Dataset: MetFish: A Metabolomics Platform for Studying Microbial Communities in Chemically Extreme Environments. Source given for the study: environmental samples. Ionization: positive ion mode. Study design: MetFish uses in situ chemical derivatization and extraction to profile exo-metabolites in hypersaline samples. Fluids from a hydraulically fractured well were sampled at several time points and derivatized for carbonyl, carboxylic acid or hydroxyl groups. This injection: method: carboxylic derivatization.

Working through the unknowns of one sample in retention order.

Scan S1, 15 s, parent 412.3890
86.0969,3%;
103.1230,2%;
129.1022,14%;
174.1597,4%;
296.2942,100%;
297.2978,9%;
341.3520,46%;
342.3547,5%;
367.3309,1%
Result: Tentative composition C24H50N3O2+.

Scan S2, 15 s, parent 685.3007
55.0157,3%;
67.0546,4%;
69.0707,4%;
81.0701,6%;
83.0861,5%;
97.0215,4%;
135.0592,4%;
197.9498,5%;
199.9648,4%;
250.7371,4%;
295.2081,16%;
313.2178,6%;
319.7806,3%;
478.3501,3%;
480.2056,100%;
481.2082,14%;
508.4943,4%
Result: Small ions: 83.0861 C6H11+, 81.0701 C6H9+.

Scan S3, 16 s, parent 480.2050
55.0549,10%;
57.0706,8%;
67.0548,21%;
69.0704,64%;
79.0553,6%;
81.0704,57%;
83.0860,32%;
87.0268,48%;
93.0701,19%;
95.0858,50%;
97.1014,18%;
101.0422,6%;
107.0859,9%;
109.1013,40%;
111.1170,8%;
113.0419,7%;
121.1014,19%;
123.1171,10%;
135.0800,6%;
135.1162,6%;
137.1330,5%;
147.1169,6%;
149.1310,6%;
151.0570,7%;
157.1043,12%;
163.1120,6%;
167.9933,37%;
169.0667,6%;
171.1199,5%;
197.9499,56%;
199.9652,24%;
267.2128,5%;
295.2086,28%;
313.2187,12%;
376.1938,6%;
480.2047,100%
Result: Small ions: 163.1120 C11H15O+, 147.1169 C11H15+, 137.1330 C10H17+, 123.1171 C9H15+, 121.1014 C9H13+, 111.1170 C8H15+, 109.1013 C8H13+, 107.0859 C8H11+, 97.1014 C7H13+, 95.0858 C7H11+, 93.0701 C7H9+, 83.0860 C6H11+, 81.0704 C6H9+, 69.0704 C5H9+, 67.0548 C5H7+.
